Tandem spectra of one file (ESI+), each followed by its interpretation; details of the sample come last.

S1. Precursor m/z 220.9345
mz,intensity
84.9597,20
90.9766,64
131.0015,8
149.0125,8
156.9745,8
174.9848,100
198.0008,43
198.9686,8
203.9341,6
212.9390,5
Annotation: Reads as inorganic or metal-containing ion. RT 0.2 min.

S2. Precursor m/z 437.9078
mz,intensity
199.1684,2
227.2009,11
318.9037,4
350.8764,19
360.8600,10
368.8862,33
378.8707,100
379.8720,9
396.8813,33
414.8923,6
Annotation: Reads as inorganic or metal-containing ion. RT 0.2 min.

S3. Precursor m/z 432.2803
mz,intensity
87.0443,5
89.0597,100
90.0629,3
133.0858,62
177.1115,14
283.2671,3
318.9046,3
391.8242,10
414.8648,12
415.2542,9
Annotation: [M+NH4]+ of C18H38O10, probably Nonaethylene glycol, OCCOCCOCCOCCOCCOCCOCCOCCOCCO. Likely class: Organooxygen compounds. RT 0.2 min.
Peak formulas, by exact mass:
  87.0443 = C4H7O2+
  89.0597 = C4H9O2+ (piece *CCOCCO)
  177.1115 = C8H17O4+ (piece *CCOCCOCCOCCO)
  415.2542 = C18H39O10+ (NH3 lost)
Structure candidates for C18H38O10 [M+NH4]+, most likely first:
  Nonaethylene glycol, OCCOCCOCCOCCOCCOCCOCCOCCOCCO 0.86
  something else 0.14

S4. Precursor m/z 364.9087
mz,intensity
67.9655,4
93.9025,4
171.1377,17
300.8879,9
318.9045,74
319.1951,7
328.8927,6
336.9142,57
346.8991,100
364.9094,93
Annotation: Reads as inorganic or metal-containing ion. RT 0.2 min.

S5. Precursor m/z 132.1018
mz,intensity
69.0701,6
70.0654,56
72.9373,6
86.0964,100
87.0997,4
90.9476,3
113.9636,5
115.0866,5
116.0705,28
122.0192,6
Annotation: Tentatively Leucine, CC(C)CC(N)C(=O)O or a related isomer (C6H13NO2, [M+H]+). Likely class: Carboxylic acids and derivatives. RT 0.2 min.
Peak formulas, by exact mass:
  69.0701 = C5H9+ (CH5NO2 lost)
  70.0654 = C4H8N+ (C2H6O2 lost)
  86.0964 = C5H12N+ (CH2O2 lost)
  116.0705 = C5H10NO2+ (CH4 lost)
Structure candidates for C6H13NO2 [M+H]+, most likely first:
  Leucine, CC(C)CC(N)C(=O)O 0.66
  Isoleucine, CCC(C)C(N)C(=O)O 0.03
  something else 0.31

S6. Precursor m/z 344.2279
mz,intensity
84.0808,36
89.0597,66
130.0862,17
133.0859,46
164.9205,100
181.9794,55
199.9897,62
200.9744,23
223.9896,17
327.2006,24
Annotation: Best ion formula, uncertain: C14H34NO8+. Some main peaks are unassigned, so the spectrum may be mixed. RT 0.2 min.

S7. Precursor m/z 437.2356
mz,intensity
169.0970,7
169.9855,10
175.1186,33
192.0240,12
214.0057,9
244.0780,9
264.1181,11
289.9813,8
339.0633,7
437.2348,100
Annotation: Best ion formula, uncertain: C18H38NaO10+. This ion alone may not settle the call. RT 0.2 min.

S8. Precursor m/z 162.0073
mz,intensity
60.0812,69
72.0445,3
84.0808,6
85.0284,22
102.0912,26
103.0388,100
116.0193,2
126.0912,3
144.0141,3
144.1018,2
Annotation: Reads as inorganic or metal-containing ion. This scan alone may not settle the call. RT 0.2 min.

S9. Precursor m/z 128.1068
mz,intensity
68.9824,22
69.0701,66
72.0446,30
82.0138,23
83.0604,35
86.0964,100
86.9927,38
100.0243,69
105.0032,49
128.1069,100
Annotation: Composition C7H14NO+; not identified further. This scan alone may not settle the call. RT 0.3 min.

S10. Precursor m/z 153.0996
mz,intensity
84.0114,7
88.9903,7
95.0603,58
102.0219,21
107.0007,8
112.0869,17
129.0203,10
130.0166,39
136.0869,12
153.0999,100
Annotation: Composition C6H14N2NaO+; not identified further. This ion alone may not settle the call. RT 0.3 min.

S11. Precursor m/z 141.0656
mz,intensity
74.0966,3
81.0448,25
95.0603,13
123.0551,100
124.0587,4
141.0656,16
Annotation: Tentatively imidazole propionate, O=C(O)CCc1c[nH]cn1 (C6H8N2O2, [M+H]+). Likely class: Azoles. RT 0.3 min.
Peak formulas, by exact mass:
  81.0448 = C4H5N2+ (C2H4O2 lost)
  95.0603 = C5H7N2+ (CH2O2 lost)
  123.0551 = C6H7N2O+ (H2O lost)
  141.0656 = C6H9N2O2+ (precursor)
Structure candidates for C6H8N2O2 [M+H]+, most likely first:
  imidazole propionate, O=C(O)CCc1c[nH]cn1 0.53
  2-(1,2-dihydropyrazin-2-yl)acetic acid, O=C(O)CC1C=NC=CN1 0.05
  something else 0.42

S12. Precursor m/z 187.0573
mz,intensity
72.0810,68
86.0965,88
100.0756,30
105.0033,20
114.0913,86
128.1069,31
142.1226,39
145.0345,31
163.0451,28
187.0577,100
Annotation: No formula scored well. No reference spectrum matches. RT 0.3 min.

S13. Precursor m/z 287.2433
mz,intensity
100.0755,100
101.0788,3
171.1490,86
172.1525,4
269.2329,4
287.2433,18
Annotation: [M+H]+ of C14H30N4O2, probably N1,N12-Diacetylspermine, CC(=O)NCCCNCCCCNCCCNC(C)=O. Likely class: Carboximidic acids and derivatives. RT 0.3 min.
Peak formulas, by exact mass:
  100.0755 = C5H10NO+ (piece *CCCNC(C)=O)
  171.1490 = C9H19N2O+ (piece *CCCCNCCCNC(C)=O)
  269.2329 = C14H29N4O+ (H2O lost)
  287.2433 = C14H31N4O2+ (precursor)
Structure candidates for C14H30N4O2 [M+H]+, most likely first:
  N1,N12-Diacetylspermine, CC(=O)NCCCNCCCCNCCCNC(C)=O 0.73
  something else 0.27

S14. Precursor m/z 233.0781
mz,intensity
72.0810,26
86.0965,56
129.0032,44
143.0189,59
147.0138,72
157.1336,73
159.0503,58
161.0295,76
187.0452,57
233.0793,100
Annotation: Fragments with one fitting formula: 86.0965 C5H12N+, 72.0810 C4H10N+. Often a marker: 86.0965 (leucine or isoleucine immonium); isomers are possible. No formula scored well. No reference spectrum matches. RT 0.3 min.

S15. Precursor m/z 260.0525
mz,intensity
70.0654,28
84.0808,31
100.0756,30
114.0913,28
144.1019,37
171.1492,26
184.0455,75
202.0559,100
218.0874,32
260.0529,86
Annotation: Reads as inorganic or metal-containing ion. This scan alone may not settle the call. RT 0.3 min.

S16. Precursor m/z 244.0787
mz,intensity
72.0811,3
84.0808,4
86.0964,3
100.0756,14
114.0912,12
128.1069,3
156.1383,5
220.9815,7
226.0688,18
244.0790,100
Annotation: Best ion formula, uncertain: C8H15NNaO6+. This scan alone may not settle the call. RT 0.3 min.
Peak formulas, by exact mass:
  72.0811 = C4H10N+
  84.0808 = C5H10N+
  86.0964 = C5H12N+
  100.0756 = C5H10NO+
  114.0912 = C6H12NO+
  226.0688 = C8H13NNaO5+ (H2O lost)
  244.0790 = C8H15NNaO6+ (precursor)

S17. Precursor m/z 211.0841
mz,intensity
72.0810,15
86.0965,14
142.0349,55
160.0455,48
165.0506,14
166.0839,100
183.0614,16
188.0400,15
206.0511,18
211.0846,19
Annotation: Composition C8H16KN2O2+; not identified further. This ion alone may not settle the call. Some main peaks are unassigned, so the spectrum may be mixed. RT 0.3 min.

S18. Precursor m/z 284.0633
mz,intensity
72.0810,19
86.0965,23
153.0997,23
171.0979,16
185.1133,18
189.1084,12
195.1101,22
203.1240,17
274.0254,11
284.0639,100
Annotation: Fragments with one fitting formula: 72.0810 C4H10N+. No formula scored well. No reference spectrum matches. RT 0.3 min.

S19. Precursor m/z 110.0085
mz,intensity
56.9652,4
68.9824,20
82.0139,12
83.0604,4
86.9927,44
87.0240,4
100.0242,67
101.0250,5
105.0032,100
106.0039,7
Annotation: Reads as magnesium adduct ion (MgC3H4NO2+). RT 0.3 min.

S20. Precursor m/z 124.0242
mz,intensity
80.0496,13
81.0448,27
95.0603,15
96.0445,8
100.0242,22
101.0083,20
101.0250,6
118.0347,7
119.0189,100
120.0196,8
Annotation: No formula scored well. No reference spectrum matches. RT 0.3 min.

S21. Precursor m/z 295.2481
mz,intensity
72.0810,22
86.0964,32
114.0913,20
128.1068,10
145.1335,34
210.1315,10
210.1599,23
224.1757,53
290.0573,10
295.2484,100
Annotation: Fragments with one fitting formula: 145.1335 C7H17N2O+, 128.1068 C7H14NO+, 114.0913 C6H12NO+, 86.0964 C5H12N+, 72.0810 C4H10N+. Often a marker: 86.0964 (leucine or isoleucine immonium); isomers are possible. No formula scored well. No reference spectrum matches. RT 0.3 min.

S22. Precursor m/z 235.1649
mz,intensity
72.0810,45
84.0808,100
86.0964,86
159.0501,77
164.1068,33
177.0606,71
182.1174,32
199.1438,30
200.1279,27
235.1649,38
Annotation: Ion C10H23N2O4+, likely [M+H]+ of C10H22N2O4; structure open. RT 0.3 min.
Peak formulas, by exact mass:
  72.0810 = C4H10N+
  84.0808 = C5H10N+
  86.0964 = C5H12N+
  164.1068 = C10H14NO+ (H9NO3 lost)
  182.1174 = C10H16NO2+ (2 H2O + NH3 lost)
  199.1438 = C10H19N2O2+ (2 H2O lost)
  200.1279 = C10H18NO3+ (H2O + NH3 lost)
  235.1649 = C10H23N2O4+ (precursor)
Structure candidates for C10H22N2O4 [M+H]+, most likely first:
  1-(5-aminopentylamino)-3,4,5-trihydroxypentan-2-one, NCCCCCNCC(=O)C(O)C(O)CO 0.39
  NCCCCCNCC1OC(O)C(O)C1O (in silico) 0.03
  something else 0.58

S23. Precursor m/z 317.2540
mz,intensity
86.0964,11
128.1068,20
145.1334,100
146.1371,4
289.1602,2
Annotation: Candidate ion formulas, none certain: C15H33N4O3+ 0.63. If right, neutral C15H32N4O3, [M+H]+. If C15H33N4O3+: assigned ions: 145.1334 C7H17N2O+, 128.1068 C7H14NO+, 86.0964 C5H12N+. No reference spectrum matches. RT 0.3 min.

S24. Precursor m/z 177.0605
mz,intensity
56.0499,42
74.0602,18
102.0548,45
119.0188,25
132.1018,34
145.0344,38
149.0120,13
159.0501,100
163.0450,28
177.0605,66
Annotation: Mass differences fit H2O to 159.0501, CH4O to 145.0344. No formula scored well. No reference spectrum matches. RT 0.3 min.

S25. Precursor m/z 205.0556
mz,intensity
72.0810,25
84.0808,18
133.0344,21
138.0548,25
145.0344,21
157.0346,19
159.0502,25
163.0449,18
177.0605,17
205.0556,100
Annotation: Mass differences fit CO to 177.0605, C2H2O to 163.0449, CH2O2 to 159.0502, C2H4O2 to 145.0344. No formula scored well. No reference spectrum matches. RT 0.3 min.

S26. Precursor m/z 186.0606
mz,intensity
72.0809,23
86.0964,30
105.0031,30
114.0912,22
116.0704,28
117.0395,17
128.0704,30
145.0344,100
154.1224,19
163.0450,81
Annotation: Fragments with one fitting formula: 116.0704 C5H10NO2+. No formula scored well. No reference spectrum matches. RT 0.3 min.

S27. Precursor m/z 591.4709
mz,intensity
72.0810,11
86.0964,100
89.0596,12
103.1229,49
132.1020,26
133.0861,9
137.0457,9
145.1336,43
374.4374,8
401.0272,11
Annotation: Best ion formula, uncertain: C35H63N2O5+. RT 0.4 min.
Peak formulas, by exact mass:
  72.0810 = C4H10N+
  86.0964 = C5H12N+
  103.1229 = C5H15N2+
  132.1020 = C6H14NO2+
  145.1336 = C7H17N2O+

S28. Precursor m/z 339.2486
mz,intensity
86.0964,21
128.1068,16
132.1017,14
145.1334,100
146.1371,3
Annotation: Fragments with one fitting formula: 145.1334 C7H17N2O+, 132.1017 C6H14NO2+, 128.1068 C7H14NO+, 86.0964 C5H12N+. Often a marker: 86.0964 (leucine or isoleucine immonium); isomers are possible. Candidate ion formulas, none certain: C15H35N2O6+ 0.37. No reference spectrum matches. RT 0.4 min.

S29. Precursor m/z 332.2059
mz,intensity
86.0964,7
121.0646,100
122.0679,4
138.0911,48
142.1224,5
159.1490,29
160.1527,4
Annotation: Fragments with one fitting formula: 159.1490 C8H19N2O+, 138.0911 C8H12NO+, 121.0646 C8H9O+, 86.0964 C5H12N+. Candidate ion formulas, none certain: C16H30NO6+ 0.49. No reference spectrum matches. RT 0.4 min.

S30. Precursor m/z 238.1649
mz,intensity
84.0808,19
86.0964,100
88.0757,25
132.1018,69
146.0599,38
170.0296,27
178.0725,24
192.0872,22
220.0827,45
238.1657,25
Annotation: Best ion formula, uncertain: C10H24NO5+. This ion alone may not settle the call. RT 0.4 min.
Peak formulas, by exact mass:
  84.0808 = C5H10N+
  86.0964 = C5H12N+
  88.0757 = C4H10NO+
  132.1018 = C6H14NO2+
  238.1657 = C10H24NO5+ (precursor)

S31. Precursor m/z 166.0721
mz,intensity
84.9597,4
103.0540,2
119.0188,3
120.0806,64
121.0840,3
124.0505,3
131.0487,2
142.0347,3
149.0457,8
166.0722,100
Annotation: Composition C6H8N5O+; not identified further. This scan alone may not settle the call. RT 0.4 min.

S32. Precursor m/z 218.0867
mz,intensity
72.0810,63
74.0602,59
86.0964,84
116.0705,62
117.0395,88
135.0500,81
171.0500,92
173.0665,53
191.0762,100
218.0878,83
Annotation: Mass differences fit HCN to 191.0762, CH3NO to 173.0665. Fragments with one fitting formula: 74.0602 C3H8NO+, 72.0810 C4H10N+. No formula scored well. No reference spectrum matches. RT 0.4 min.

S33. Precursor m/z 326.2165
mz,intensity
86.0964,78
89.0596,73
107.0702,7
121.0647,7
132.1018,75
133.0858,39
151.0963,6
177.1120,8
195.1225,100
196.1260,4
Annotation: Best ion formula, uncertain: C14H32NO7+. This ion alone may not settle the call. RT 0.4 min.
Peak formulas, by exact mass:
  86.0964 = C5H12N+
  89.0596 = C4H9O2+
  107.0702 = C4H11O3+
  121.0647 = C8H9O+
  132.1018 = C6H14NO2+
  151.0963 = C6H15O4+
  177.1120 = C8H17O4+
  195.1225 = C8H19O5+

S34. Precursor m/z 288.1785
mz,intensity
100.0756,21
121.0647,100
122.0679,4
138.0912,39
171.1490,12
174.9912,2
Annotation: Fragments with one fitting formula: 171.1490 C9H19N2O+, 138.0912 C8H12NO+, 100.0756 C5H10NO+. No formula scored well. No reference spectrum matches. RT 0.4 min.

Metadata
Source: Homo sapiens
Acquired on: Q Exactive
Study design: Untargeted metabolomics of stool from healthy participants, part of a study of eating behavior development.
Method: C18 RP-UHPLC, Q Exactive, positive mode
Material: stool
Clinical group: healthy
Extract: ethanol-water (9:1)
Study: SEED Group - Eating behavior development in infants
